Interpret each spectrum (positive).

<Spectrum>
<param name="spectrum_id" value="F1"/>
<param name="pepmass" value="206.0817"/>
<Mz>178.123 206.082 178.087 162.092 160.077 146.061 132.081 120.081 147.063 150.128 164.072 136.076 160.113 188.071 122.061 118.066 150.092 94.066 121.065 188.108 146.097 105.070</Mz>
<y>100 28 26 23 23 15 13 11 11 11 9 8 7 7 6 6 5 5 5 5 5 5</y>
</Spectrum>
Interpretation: The ion is C11H12NO3+. CE 50.

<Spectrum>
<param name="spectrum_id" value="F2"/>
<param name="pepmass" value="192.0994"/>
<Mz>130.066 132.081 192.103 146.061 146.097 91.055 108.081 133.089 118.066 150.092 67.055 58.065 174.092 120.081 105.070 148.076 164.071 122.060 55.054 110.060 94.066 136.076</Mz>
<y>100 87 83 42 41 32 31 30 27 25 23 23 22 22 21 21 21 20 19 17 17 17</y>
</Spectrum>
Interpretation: Small ions: 150.092 C9H12NO+, 146.061 C9H8NO+, 122.060 C7H8NO+, 120.081 C8H10N+, 118.066 C8H8N+, 110.060 C6H8NO+, 108.081 C7H10N+, 94.066 C6H8N+, 67.055 C5H7+, 58.065 C3H8N+, 55.054 C4H7+. CE 60.

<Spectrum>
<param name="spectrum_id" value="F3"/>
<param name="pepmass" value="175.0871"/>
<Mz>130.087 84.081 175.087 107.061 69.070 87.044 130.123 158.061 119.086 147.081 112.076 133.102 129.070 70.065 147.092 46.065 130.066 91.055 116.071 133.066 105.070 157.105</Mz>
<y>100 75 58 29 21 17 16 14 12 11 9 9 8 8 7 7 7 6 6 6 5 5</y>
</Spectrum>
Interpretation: Likely formula C10H10N2O ([M+H]+, ion C10H11N2O+). CE 30.

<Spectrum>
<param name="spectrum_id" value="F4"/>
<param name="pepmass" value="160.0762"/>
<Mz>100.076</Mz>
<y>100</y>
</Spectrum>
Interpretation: The ion is C10H10NO+. CE 50.

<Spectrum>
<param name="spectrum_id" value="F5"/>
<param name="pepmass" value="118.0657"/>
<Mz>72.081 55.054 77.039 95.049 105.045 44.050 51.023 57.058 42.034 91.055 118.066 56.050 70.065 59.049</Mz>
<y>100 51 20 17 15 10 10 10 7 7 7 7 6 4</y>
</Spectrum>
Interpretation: Ion formula probably C8H8N+. The call may need more than this one scan. Some main peaks are unassigned, so the spectrum may be mixed. CE 110.

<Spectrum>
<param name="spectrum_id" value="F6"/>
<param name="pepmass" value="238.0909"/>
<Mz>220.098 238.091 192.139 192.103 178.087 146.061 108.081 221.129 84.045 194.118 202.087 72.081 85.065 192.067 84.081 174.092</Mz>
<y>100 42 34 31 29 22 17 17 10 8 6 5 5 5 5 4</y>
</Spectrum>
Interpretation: Ion formula probably C11H13N2O4+. The selected precursor is its M+1 isotope peak. CE 30.

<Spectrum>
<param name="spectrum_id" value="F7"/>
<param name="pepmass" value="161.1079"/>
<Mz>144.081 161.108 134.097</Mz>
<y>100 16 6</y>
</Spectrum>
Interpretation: Tentatively Tryptamine, NCCc1c[nH]c2ccccc12 (C10H12N2, [M+H]+). CE 20.
Assigned peaks: 134.097 C9H12N+ (HCN lost); 144.081 C10H10N+ (NH3 lost); 161.108 C10H13N2+ (precursor)
Chance of each structure for C10H12N2 [M+H]+: 69% Tryptamine, NCCc1c[nH]c2ccccc12; 31% not listed

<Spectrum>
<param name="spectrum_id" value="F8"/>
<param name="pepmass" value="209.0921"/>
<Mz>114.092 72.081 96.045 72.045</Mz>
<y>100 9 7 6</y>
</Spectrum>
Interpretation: Likely formula C10H12N2O3 ([M+H]+, ion C10H13N2O3+). CE 30.

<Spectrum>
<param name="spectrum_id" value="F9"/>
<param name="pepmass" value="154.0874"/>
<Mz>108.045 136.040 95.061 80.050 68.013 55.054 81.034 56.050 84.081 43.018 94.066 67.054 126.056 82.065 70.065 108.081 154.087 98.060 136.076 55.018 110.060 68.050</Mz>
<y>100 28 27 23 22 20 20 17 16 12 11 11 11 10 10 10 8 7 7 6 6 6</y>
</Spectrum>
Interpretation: Likely formula C8H11NO2 ([M+H]+, ion C8H12NO2+). CE 80.
Assigned peaks: 43.018 C2H3O+ (C6H9NO lost); 55.018 C3H3O+ (C5H9NO lost); 55.054 C4H7+ (C4H5NO2 lost); 56.050 C3H6N+ (C5H6O2 lost); 67.054 C5H7+ (C3H5NO2 lost); 68.013 C3H2NO+ (C5H10O lost); 68.050 C4H6N+ (C4H6O2 lost); 70.065 C4H8N+ (C4H4O2 lost); 80.050 C5H6N+ (C3H6O2 lost); 81.034 C5H5O+ (C3H7NO lost); 82.065 C5H8N+ (C3H4O2 lost); 84.081 C5H10N+ (C3H2O2 lost); 94.066 C6H8N+ (C2H4O2 lost); 98.060 C5H8NO+ (C3H4O lost); 108.045 C6H6NO+ (C2H6O lost); 108.081 C7H10N+ (CH2O2 lost); 110.060 C6H8NO+ (C2H4O lost); 126.056 C6H8NO2+ (C2H4 lost); 136.076 C8H10NO+ (H2O lost); 154.087 C8H12NO2+ (precursor)

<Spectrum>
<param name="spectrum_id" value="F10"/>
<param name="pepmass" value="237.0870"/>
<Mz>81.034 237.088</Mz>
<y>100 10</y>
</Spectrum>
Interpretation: Likely formula C11H12N2O4 ([M+H]+, ion C11H13N2O4+). This scan alone may not settle the call. CE 30.
Assigned peaks: 81.034 C5H5O+ (C6H8N2O3 lost); 237.088 C11H13N2O4+ (precursor)

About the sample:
MS platform: Thermo Orbitrap Exploris 480
Extract: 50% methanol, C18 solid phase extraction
Material: feces
Clinical group: healthy control
This injection: sample source: Fecal sample; condition: Control; chromatography: Reversed phase; CORTECS UPLC T3 (50 x 2.1mm, 1.6um)
Project: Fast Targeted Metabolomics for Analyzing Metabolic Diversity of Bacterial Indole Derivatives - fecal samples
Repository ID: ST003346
